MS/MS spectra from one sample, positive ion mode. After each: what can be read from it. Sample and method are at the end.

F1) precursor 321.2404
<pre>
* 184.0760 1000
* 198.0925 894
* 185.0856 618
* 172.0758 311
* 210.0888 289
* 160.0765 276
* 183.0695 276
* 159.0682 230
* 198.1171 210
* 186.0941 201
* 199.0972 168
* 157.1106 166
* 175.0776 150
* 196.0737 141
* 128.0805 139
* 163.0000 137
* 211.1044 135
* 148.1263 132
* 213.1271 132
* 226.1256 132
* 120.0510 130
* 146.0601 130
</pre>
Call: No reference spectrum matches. No confident formula. tR 7.2 min.

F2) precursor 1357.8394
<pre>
* 387.3109 1000 [C22H43O5+]
* 293.1228 440 [C12H21O8+]
* 388.3135 409
* 369.2985 141 [C22H41O4+]
* 533.3616 112
* 439.1861 107
* 294.1276 100
* 181.1588 92 [C12H21O+]
* 403.1634 90
* 217.1812 77
* 275.1184 71
* 171.1376 71 [C10H19O2+]
* 147.0668 70
* 189.1497 67 [C10H21O3+]
* 199.1714 67
* 367.1429 64
* 239.0894 61 [C12H15O5+]
* 257.0981 60
* 295.1240 56
* 497.3464 56 [C28H49O7+]
* 153.1270 54 [C10H17O+]
* 585.2541 53
</pre>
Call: Tentative composition C68H125O26+. tR 7.7 min.
Ranked candidates for C34H62O13 [2M+H]+: 0.10 CCCCCCCCCC(CC(=O)OC(CCCCCCC)CC(=O)O)OC1OC(C)C(O)C(O)C1OC1OC(C)C(O)C(O)C1O; 0.07 CCCCCCCCCC(CC(=O)O)OC(=O)CC(CCCCCCC)OC1OC(C)C(O)C(O)C1OC1OC(C)C(O)C(O)C1O; 0.83 other

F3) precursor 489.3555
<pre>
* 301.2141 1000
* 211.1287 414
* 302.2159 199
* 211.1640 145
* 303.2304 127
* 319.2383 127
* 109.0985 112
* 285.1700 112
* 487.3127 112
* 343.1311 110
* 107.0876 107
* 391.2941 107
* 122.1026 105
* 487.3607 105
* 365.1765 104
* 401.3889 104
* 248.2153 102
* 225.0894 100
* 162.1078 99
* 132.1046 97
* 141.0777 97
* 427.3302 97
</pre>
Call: Tentative composition C30H49O5+. This scan alone may not settle the call. Some main peaks are unassigned, so the spectrum may be mixed. tR 9.4 min.

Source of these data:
Sample origin: Pseudomonas aeruginosa
Mass spectrometer: maXis
Strain: PAO1
Treatment: no bicarbonate (control)
Project: Bicarbonate and Pseudomonas 3D
Accession: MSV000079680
